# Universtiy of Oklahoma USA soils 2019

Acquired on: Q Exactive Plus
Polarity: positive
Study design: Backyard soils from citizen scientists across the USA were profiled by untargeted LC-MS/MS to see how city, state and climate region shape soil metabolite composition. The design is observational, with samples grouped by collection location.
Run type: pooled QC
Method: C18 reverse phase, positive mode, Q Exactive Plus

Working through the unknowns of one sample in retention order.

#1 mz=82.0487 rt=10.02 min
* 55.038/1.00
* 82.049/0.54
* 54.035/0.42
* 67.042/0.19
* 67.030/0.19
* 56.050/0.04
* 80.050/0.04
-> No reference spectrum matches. No confident formula. Precursor loses HCN to 55.038.

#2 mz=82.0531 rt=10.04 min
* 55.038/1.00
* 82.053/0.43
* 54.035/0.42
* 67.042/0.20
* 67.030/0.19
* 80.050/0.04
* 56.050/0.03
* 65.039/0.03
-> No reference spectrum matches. No confident formula. Low-mass fragments fit 67.030 C3H3N2+, 54.035 C3H4N+.

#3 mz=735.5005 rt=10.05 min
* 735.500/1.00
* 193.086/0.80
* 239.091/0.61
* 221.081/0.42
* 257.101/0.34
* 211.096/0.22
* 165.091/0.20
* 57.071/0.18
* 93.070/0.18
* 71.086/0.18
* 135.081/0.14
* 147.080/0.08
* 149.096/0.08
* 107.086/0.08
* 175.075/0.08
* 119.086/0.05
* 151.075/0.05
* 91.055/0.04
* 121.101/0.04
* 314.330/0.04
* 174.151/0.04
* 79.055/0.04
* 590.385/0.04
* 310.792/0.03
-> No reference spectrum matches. No confident formula. Low-mass fragments fit 135.081 C9H11O+, 121.101 C9H13+, 119.086 C9H11+, 107.086 C8H11+, 93.070 C7H9+, 91.055 C7H7+, 71.086 C5H11+, 57.071 C4H9+.

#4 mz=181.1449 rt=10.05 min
* 99.056/1.00
* 116.972/0.96
* 181.145/0.77 precursor
* 139.098/0.58 C6H11N4+ (C3H6 lost)
* 139.988/0.58
* 122.071/0.49 C6H8N3+ (C3H9N lost)
* 123.092/0.48 C7H11N2+ (C2H6N2 lost)
* 97.077/0.43 C5H9N2+ (C4H8N2 lost)
* 138.102/0.40 C7H12N3+ (C2H5N lost)
* 164.118/0.39 C9H14N3+ (NH3 lost)
* 98.072/0.35 C4H8N3+ (C5H9N lost)
* 110.071/0.28 C5H8N3+ (C4H9N lost)
* 70.066/0.27 C4H8N+ (C5H9N3 lost)
* 56.050/0.26 C3H6N+ (C6H11N3 lost)
* 112.087/0.26 C5H10N3+ (C4H7N lost)
* 140.118/0.23 C7H14N3+ (C2H3N lost)
* 109.076/0.23 C6H9N2+ (C3H8N2 lost)
* 111.092/0.22 C6H11N2+ (C3H6N2 lost)
* 71.061/0.22 C3H7N2+ (C6H10N2 lost)
* 82.066/0.20 C5H8N+ (C4H9N3 lost)
* 140.082/0.19
* 68.050/0.19 C4H6N+ (C5H11N3 lost)
* 164.082/0.18
* 57.045/0.17 C2H5N2+ (C7H12N2 lost)
* 57.935/0.16
* 59.061/0.16 C2H7N2+ (C7H10N2 lost)
* 139.086/0.15
* 83.061/0.15 C4H7N2+ (C5H10N2 lost)
-> Tentative composition C9H17N4+. (p = 0.68)

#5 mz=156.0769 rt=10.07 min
* 110.071/1.00 C5H8N3+ histidine immonium
* 69.045/0.53 C3H5N2+ (C3H5NO2 lost)
* 156.081/0.27
* 98.048/0.27
* 139.074/0.19 C6H9N3O+•
* 98.097/0.16
* 97.076/0.10 C5H9N2+ (CHNO2 lost)
* 70.066/0.10 C4H8N+ (C2H2N2O2 lost)
* 114.066/0.10 C4H8N3O+ (C2H2O lost)
* 112.087/0.09 C5H10N3+ (CO2 lost)
* 58.066/0.08 C3H8N+ (C3H2N2O2 lost)
* 72.081/0.07 C4H10N+ (C2N2O2 lost)
* 85.040/0.07 C3H5N2O+ (C3H5NO lost)
* 111.092/0.07
* 56.050/0.06 C3H6N+ (C3H4N2O2 lost)
* 71.018/0.06
* 113.071/0.03
* 113.108/0.03
-> [M+H]+ of C6H9N3O2, probably histidine, NC(Cc1c[nH]cn1)C(=O)O. (p = 0.76).
Candidates for C6H9N3O2 [M+H]+, with the chance of each: histidine, NC(Cc1c[nH]cn1)C(=O)O 0.76; not listed 0.24

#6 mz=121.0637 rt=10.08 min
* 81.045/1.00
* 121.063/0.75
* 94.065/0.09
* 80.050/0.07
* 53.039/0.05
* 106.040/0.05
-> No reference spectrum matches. No confident formula. Low-mass fragments fit 81.045 C4H5N2+, 80.050 C5H6N+, 53.039 C4H5+.

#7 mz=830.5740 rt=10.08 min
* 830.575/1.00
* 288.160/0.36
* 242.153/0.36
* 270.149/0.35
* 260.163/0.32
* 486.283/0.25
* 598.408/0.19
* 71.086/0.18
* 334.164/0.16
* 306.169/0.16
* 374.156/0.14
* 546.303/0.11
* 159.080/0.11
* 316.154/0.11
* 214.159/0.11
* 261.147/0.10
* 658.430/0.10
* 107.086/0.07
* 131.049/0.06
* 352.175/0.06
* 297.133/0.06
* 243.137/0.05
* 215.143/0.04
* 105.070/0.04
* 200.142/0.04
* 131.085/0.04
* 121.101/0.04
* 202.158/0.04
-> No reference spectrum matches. No confident formula. Low-mass fragments fit 131.085 C10H11+, 121.101 C9H13+, 107.086 C8H11+, 105.070 C8H9+, 71.086 C5H11+.

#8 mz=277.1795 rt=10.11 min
* 57.071/1.00 C4H9+
* 147.044/0.94 C9H7O2+ (C8H18O lost)
* 165.055/0.87 C9H9O3+ (C8H16 lost)
* 221.117/0.68
* 277.179/0.53 precursor
* 235.169/0.29 C15H23O2+ (C2H2O lost)
* 59.050/0.22 C3H7O+
* 203.107/0.18 C13H15O2+ (C4H10O lost)
* 179.107/0.08 C11H15O2+ (C6H10O lost)
* 119.049/0.06 C8H7O+ (C9H18O2 lost)
* 259.113/0.05
* 231.808/0.05
* 84.907/0.05
* 58.065/0.04
-> [M+H]+ of C17H24O3; best candidate, uncertain: 3,5-Di-tert-butyl-4-hydroxycinnamic acid, (E)-, CC(C)(C)c1cc(C=CC(=O)O)cc(C(C)(C)C)c1O. (p = 0.70).
Candidates for C17H24O3 [M+H]+, with the chance of each: 3,5-Di-tert-butyl-4-hydroxycinnamic acid, (E)-, CC(C)(C)c1cc(C=CC(=O)O)cc(C(C)(C)C)c1O 0.70; 6,8-ditert-butyl-2-hydroxy-2,3-dihydrochromen-4-one, CC(C)(C)c1cc2c(c(C(C)(C)C)c1)OC(O)CC2=O 0.04; not listed 0.26

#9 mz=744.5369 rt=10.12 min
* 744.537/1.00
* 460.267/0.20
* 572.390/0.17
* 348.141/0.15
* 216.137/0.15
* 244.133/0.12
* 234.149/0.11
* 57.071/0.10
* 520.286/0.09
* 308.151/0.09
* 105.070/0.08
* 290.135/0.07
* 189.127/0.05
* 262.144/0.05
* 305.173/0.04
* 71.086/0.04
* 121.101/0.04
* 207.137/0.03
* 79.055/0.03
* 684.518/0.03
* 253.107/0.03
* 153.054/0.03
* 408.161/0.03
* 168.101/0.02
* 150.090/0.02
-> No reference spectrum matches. No confident formula. Precursor loses C2H4O2 to 684.518. Low-mass fragments fit 121.101 C9H13+, 105.070 C8H9+, 79.055 C6H7+, 71.086 C5H11+, 57.071 C4H9+.

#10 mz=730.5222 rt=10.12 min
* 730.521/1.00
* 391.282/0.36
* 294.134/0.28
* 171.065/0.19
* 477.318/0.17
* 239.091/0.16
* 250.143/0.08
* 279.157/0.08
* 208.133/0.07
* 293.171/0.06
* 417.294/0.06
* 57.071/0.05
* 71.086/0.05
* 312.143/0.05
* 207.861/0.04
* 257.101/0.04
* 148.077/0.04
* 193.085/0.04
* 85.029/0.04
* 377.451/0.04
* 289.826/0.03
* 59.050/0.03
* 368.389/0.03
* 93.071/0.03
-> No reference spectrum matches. No confident formula. Low-mass fragments fit 93.071 C7H9+, 85.029 C4H5O2+, 71.086 C5H11+, 59.050 C3H7O+, 57.071 C4H9+.

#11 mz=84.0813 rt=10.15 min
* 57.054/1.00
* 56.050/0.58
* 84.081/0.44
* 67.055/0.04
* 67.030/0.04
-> Ion C5H10N+, likely [M+H]+ of C5H9N; structure open.

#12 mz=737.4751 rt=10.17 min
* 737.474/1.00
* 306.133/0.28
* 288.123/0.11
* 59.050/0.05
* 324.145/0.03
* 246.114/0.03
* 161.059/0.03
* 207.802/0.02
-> Ion formula C46H66NaO6+; adduct and structure open. This ion alone may not settle the call.

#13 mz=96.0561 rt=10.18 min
* 81.045/1.00
* 96.056/0.99 precursor
* 54.035/0.86 C3H4N+ (CH2N2 lost)
* 55.030/0.40 C2H3N2+ (C2H3N lost)
* 55.042/0.32
* 68.050/0.25
* 69.045/0.23 C3H5N2+ (HCN lost)
* 81.058/0.21
* 55.038/0.14
* 69.053/0.09
* 80.050/0.09
* 69.058/0.04
* 79.055/0.04
* 56.050/0.03
-> Tentative composition C4H6N3+. (p = 0.70).
Candidates for C4H5N3 [M+H]+, with the chance of each: 2-aminopyrimidine, Nc1ncccn1 0.14; not listed 0.86

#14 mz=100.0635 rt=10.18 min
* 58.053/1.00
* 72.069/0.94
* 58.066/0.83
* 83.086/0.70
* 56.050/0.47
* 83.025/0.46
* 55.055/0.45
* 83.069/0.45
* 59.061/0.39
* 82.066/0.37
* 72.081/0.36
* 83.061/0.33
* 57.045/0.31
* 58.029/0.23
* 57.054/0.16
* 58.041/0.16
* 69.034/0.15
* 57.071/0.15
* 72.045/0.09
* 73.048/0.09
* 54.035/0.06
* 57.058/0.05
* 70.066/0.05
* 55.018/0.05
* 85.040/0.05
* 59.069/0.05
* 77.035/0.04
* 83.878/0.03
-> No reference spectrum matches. No confident formula. Precursor loses CO to 72.069, C2H2O to 58.053. Low-mass fragments fit 85.040 C3H5N2O+, 83.061 C4H7N2+, 72.045 C3H6NO+, 70.066 C4H8N+, 69.034 C4H5O+, 59.061 C2H7N2+, 58.066 C3H8N+, 58.029 C2H4NO+, 57.045 C2H5N2+, 56.050 C3H6N+, 55.055 C4H7+, 55.018 C3H3O+, 54.035 C3H4N+.

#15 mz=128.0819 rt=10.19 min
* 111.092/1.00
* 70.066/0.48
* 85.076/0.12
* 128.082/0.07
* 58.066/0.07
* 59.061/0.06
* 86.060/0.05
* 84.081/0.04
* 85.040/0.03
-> Tentative composition C5H10N3O+. Some main peaks are unassigned, so the spectrum may be mixed.
